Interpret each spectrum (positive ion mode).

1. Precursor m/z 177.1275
79.0543 93 C6H7+ (loss of C6H10O)
91.0545 160 C7H7+ (loss of C5H10O)
93.0699 145 C7H9+ (loss of C5H8O)
105.0697 85 C8H9+ (loss of C4H8O)
107.0854 134 C8H11+ (loss of C4H6O)
117.0332 128
117.0698 122 C9H9+ (loss of C3H8O)
119.0492 96 C8H7O+ (loss of C4H10)
131.0854 217 C10H11+ (loss of C2H6O)
133.1010 223 C10H13+ (loss of C2H4O)
135.0803 72 C9H11O+ (loss of C3H6)
135.1165 160 C10H15+ (loss of C2H2O)
145.0284 259
149.0595 73
149.0959 97 C10H13O+ (loss of C2H4)
159.0803 117
159.1169 156 C12H15+ (loss of H2O)
177.1272 999 precursor
What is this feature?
Ion formula C12H17O+; adduct and structure open. Retention time: 2.7 min.

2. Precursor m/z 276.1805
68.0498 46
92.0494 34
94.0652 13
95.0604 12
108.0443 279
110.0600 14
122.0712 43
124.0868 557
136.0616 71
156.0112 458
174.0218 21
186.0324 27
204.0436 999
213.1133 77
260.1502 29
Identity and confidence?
Ion formula C13H26NO5+; adduct and structure open. This scan alone may not settle the call. Some main peaks are unassigned, so the spectrum may be mixed. Retention time: 2.3 min.

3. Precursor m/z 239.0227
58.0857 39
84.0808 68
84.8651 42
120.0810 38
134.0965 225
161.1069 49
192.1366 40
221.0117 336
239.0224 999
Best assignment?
Mass differences fit H2O to 221.0117. Retention time: 1.2 min.

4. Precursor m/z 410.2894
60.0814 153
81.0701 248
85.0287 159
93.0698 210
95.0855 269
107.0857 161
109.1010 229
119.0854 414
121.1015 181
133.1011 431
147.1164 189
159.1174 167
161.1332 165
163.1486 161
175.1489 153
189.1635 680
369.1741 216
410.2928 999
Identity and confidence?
Tentative formulas, best first: C23H40NO5+, score 0.76. If C23H40NO5+: fragment formulas: 189.1635 C14H21+, 175.1489 C13H19+, 163.1486 C12H19+, 161.1332 C12H17+, 159.1174 C12H15+, 147.1164 C11H15+, 133.1011 C10H13+, 121.1015 C9H13+, 119.0854 C9H11+, 109.1010 C8H13+, 107.0857 C8H11+, 95.0855 C7H11+, 93.0698 C7H9+, 85.0287 C4H5O2+, 81.0701 C6H9+, 60.0814 C3H10N+. Retention time: 5.4 min.

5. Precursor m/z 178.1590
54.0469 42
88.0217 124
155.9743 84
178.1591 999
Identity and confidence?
Best ion formula, uncertain: C12H20N+. Retention time: 9.7 min.

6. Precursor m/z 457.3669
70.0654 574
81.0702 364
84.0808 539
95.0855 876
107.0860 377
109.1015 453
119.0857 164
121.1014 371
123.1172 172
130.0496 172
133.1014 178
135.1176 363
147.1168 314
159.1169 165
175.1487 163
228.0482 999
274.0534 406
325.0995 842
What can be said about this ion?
By mass alone: 159.1169 C12H15+, 147.1168 C11H15+, 133.1014 C10H13+, 130.0496 C5H8NO3+, 123.1172 C9H15+, 121.1014 C9H13+, 119.0857 C9H11+, 109.1015 C8H13+, 107.0860 C8H11+, 95.0855 C7H11+, 84.0808 C5H10N+, 81.0702 C6H9+, 70.0654 C4H8N+. Often a marker: 84.0808 (lysine or pipecolate immonium), 70.0654 (proline immonium); isomers are possible. Retention time: 3.9 min.

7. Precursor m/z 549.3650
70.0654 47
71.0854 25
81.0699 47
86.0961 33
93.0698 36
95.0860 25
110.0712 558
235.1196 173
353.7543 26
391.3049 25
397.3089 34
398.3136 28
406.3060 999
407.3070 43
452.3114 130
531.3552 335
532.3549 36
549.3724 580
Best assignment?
Mass differences fit H2O to 531.3552. By mass alone: 110.0712 C5H8N3+. Often a marker: 110.0712 (histidine immonium); isomers are possible. Tentative formulas, best first: C29H49N4O6+, score 0.23. Retention time: 4.3 min.

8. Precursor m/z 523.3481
69.0702 34 C5H9+
70.0654 55 C4H8N+
81.0700 69 C6H9+
83.0858 42 C6H11+
84.0809 52 C5H10N+
86.0965 48 C5H12N+
93.0694 53 C7H9+
95.0855 46 C7H11+
110.0712 619 C5H8N3+
116.0703 50 C5H10NO2+
121.1010 51 C9H13+
218.8077 42
406.3063 699 C23H40N3O3+
452.3106 49 C24H42N3O5+ (loss of C3H5NO)
505.3306 82
523.3506 999 precursor
What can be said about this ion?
C27H47N4O6+; most likely C27H46N4O6 as [M+H]+. No structure assigned. Retention time: 4.1 min.

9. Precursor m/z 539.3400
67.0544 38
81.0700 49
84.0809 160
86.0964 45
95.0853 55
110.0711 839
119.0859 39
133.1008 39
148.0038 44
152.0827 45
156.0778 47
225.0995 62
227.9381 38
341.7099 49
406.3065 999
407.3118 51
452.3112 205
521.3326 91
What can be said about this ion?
By mass alone: 110.0711 C5H8N3+, 95.0853 C7H11+, 84.0809 C5H10N+. Often a marker: 110.0711 (histidine immonium), 84.0809 (lysine or pipecolate immonium); isomers are possible. Retention time: 4.0 min.

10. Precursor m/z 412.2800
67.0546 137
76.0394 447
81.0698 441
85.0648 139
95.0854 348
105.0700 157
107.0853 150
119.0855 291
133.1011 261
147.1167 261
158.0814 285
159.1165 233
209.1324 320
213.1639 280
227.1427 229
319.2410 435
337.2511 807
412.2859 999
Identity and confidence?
By mass alone: 159.1165 C12H15+, 158.0814 C7H12NO3+, 147.1167 C11H15+, 133.1011 C10H13+, 119.0855 C9H11+, 107.0853 C8H11+, 105.0700 C8H9+, 95.0854 C7H11+, 85.0648 C5H9O+, 81.0698 C6H9+, 76.0394 C2H6NO2+, 67.0546 C5H7+. Retention time: 4.0 min.

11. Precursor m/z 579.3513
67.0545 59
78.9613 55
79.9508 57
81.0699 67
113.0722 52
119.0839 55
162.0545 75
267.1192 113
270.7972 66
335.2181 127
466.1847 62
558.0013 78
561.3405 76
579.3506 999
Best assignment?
Best ion formula, uncertain: C32H51O9+. This scan alone may not settle the call. Retention time: 5.4 min.

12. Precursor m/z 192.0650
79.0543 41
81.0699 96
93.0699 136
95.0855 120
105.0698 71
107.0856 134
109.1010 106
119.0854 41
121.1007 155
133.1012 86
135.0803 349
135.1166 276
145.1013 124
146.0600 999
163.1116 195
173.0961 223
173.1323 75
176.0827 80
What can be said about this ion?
C10H10NO3+; most likely C10H9NO3 as [M+H]+. No structure assigned. Retention time: 5.5 min.

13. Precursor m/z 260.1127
70.0654 357 C4H8N+
84.0808 999 C5H10N+
86.0964 574 C5H12N+
116.0705 301 C5H10NO2+
128.0704 157 C6H10NO2+
129.1021 240
130.0500 135 C5H8NO3+
130.0859 274 C6H12NO2+
140.0706 216 C7H10NO2+
142.0862 340 C7H12NO2+
144.1012 156 C7H14NO2+
145.0733 175
147.1124 169
168.0655 452 C8H10NO3+ (loss of C3H8O3)
214.1436 663
242.1021 448 C11H16NO5+ (loss of H2O)
242.1380 269
260.1119 465 precursor
Which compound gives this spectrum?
C11H18NO6+; most likely C11H17NO6 as [M+H]+. No structure assigned. Likely class: Carboxylic acids and derivatives. Retention time: 0.5 min.

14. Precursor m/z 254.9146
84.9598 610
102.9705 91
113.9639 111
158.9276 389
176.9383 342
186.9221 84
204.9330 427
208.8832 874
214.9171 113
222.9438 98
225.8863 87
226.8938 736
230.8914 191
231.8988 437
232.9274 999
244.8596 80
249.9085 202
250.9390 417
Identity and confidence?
Likely inorganic or metal-containing ion. Retention time: 12.0 min.

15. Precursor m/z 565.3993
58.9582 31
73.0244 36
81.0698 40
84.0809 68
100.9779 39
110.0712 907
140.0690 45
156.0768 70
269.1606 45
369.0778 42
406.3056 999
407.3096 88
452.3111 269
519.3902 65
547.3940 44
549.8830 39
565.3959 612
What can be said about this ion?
By mass alone: 156.0768 C6H10N3O2+, 110.0712 C5H8N3+, 84.0809 C5H10N+. Often a marker: 110.0712 (histidine immonium); isomers are possible. Retention time: 4.4 min.

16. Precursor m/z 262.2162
67.0546 55 C5H7+
81.0699 127 C6H9+
91.0542 47 C7H7+
93.0699 111 C7H9+
95.0854 93 C7H11+
105.0700 45 C8H9+
107.0854 53 C8H11+
119.0853 95 C9H11+
121.0652 41 C8H9O+
121.1013 97 C9H13+
131.0853 50 C10H11+
133.1009 124 C10H13+
145.1009 92 C11H13+
147.1167 148 C11H15+
159.1171 42 C12H15+
201.1638 50 C15H21+ (loss of C2H7NO)
218.1906 111 C15H24N+ (loss of C2H4O)
262.2159 999 precursor
Identity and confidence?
Best ion formula, uncertain: C17H28NO+. Retention time: 4.3 min.

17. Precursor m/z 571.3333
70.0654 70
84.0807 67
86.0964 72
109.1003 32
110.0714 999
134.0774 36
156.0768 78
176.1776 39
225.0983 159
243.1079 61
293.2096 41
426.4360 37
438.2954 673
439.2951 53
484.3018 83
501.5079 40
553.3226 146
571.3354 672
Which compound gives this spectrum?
Mass differences fit H2O to 553.3226. By mass alone: 156.0768 C6H10N3O2+, 110.0714 C5H8N3+, 86.0964 C5H12N+, 84.0807 C5H10N+, 70.0654 C4H8N+. Often a marker: 110.0714 (histidine immonium); isomers are possible. Tentative formulas, best first: C27H47N4O9+, score 0.27. Retention time: 3.6 min.

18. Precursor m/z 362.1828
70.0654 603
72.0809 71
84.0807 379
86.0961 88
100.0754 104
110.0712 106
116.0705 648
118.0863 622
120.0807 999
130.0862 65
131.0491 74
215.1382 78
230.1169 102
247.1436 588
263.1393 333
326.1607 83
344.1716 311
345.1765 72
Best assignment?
Mass differences fit H2O to 344.1716. Tentative formulas, best first: C17H24N5O4+, score 0.58. Top candidate: [M+H]+ of C17H23N5O4. If C17H24N5O4+: fragment formulas: 344.1716 C17H22N5O3+, 326.1607 C17H20N5O2+, 263.1393 C14H19N2O3+, 247.1436 C14H19N2O2+, 230.1169 C14H16NO2+, 215.1382 C10H19N2O3+, 131.0491 C9H7O+, 130.0862 C6H12NO2+, 120.0807 C8H10N+, 118.0863 C5H12NO2+, 116.0705 C5H10NO2+, 110.0712 C5H8N3+, 100.0754 C5H10NO+, 86.0961 C5H12N+, 84.0807 C5H10N+, 72.0809 C4H10N+, 70.0654 C4H8N+. Retention time: 2.8 min.

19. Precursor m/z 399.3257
81.0702 322 C6H9+
93.0700 133 C7H9+
95.0857 566 C7H11+
97.1014 101 C7H13+
107.0856 170 C8H11+
109.1014 341 C8H13+
121.1015 181 C9H13+
123.1166 106 C9H15+
133.1013 114 C10H13+
135.1168 167 C10H15+
147.1171 133 C11H15+
149.1332 133 C11H17+
161.1329 403 C12H17+
201.1638 99 C15H21+
215.1796 100 C16H23+
243.2129 102
257.2244 99
399.3257 999 precursor
What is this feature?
C27H43O2+; most likely C27H46O4 as [M+H-2H2O]+. No structure assigned. Likely class: Steroids and steroid derivatives. Retention time: 5.7 min.
Candidates, with the chance of each: 3beta,7beta-Dihydroxy-5beta-cholestan-26-oic acid, CC(CCCC(C)C1CCC2C3C(O)CC4CC(O)CCC4(C)C3CCC12C)C(=O)O as [M+H-2H2O]+ 10% | 3-hydroxy-5-cholestenoic acid, CC(CCCC(C)C1CCC2C3CC=C4CC(O)CCC4(C)C3CCC12C)C(=O)O as [M+H-H2O]+ 10% | none of these 80%

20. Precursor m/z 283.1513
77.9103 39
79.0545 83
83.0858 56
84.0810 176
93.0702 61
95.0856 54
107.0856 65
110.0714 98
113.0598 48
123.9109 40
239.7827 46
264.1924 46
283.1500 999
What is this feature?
By mass alone: 113.0598 C6H9O2+, 110.0714 C5H8N3+, 107.0856 C8H11+, 95.0856 C7H11+, 93.0702 C7H9+, 84.0810 C5H10N+, 83.0858 C6H11+, 79.0545 C6H7+. Often a marker: 110.0714 (histidine immonium), 84.0810 (lysine or pipecolate immonium); isomers are possible. Tentative formulas, best first: C11H19N6O3+, score 0.25. Retention time: 4.0 min.

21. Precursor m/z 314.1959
67.0544 314 C5H7+
79.0548 210 C6H7+
81.0697 225 C6H9+
84.0810 766
95.0494 187 C6H7O+
95.0856 321 C7H11+
105.0699 182 C8H9+
107.0493 297 C7H7O+
107.0853 189 C8H11+
121.1012 252 C9H13+
123.0441 768 C7H7O2+
145.1013 215 C11H13+
147.1163 243 C11H15+
149.0604 230 C9H9O2+
168.0805 349 C12H10N+
224.1448 999
242.1538 723 C16H20NO+ (loss of H8O4)
296.1858 242 C16H26NO4+ (loss of H2O)
Which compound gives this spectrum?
Best ion formula, uncertain: C16H28NO5+. Retention time: 3.8 min.

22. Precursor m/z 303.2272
84.0808 999 C5H10N+
130.0860 571 C6H12NO2+
146.0448 62 C5H8NO4+
149.9718 60
161.0701 66
173.1471 67
210.7803 62
240.0325 57
258.2065 80 C14H28NO3+ (loss of CH3NO)
296.9777 65
303.2266 828 precursor
Best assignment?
C15H31N2O4+; most likely C15H30N2O4 as [M+H]+. No structure assigned. Likely class: Carboxylic acids and derivatives. This scan alone may not settle the call. Retention time: 1.4 min.
Candidates for C15H30N2O4 [M+H]+, with the chance of each: CCCCCCC(O)CC(=O)NC(CCCCN)C(=O)O (in silico) 11% | 3-hydroxydecanoyl ornithine, CCCCCCCC(O)CC(=O)NC(CCCN)C(=O)O 9% | none of these 80%

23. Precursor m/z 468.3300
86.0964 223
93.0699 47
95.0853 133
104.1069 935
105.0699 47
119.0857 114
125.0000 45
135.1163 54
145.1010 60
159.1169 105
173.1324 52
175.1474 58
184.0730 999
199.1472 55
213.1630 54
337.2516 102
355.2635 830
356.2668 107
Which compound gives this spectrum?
By mass alone: 173.1324 C13H17+, 159.1169 C12H15+, 145.1010 C11H13+, 135.1163 C10H15+, 119.0857 C9H11+, 104.1069 C5H14NO+, 95.0853 C7H11+, 86.0964 C5H12N+. Often a marker: 104.1069 (choline); isomers are possible. Retention time: 5.6 min.

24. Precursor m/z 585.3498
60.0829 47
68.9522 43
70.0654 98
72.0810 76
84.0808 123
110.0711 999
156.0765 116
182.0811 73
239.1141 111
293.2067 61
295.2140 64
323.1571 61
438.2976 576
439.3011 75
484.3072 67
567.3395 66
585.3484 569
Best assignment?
By mass alone: 156.0765 C6H10N3O2+, 110.0711 C5H8N3+, 84.0808 C5H10N+, 72.0810 C4H10N+, 70.0654 C4H8N+. Often a marker: 110.0711 (histidine immonium); isomers are possible. Retention time: 3.6 min.

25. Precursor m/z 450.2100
50.0454 20
70.0654 114 C4H8N+
72.0813 26
84.0807 52 C5H10N+
86.0965 34
110.9970 22
151.0393 122 C8H7O3+
195.0650 999 C10H11O4+
196.0679 39
301.7185 29
391.1393 51 C20H23O8+ (loss of C3H9N)
Which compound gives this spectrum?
C23H32NO8+; most likely C23H32NO8 as [M]+. No structure assigned. Likely class: Benzene and substituted derivatives. Retention time: 2.3 min.
Candidates for C23H32NO8 [M]+, with the chance of each: COc1cc(C(O)C(CO)Oc2ccc(C(=O)OCC[N+](C)(C)C)cc2OC)ccc1O (in silico) 20% | none of these 80%

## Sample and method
Organism: Mus musculus
Mass spectrometer: Q Exactive
Sample: sleep: ad libitum; time: necropsy; strain: C57BL/6N; extract: methanol-water (1:1); method: C18 reverse phase, positive mode, Q Exactive; latitude and longitude as deposited: 42.06 N, 87.67 W; material: stool; treatment: BBS (control)
Study: ONR Primary - Stool
Accession: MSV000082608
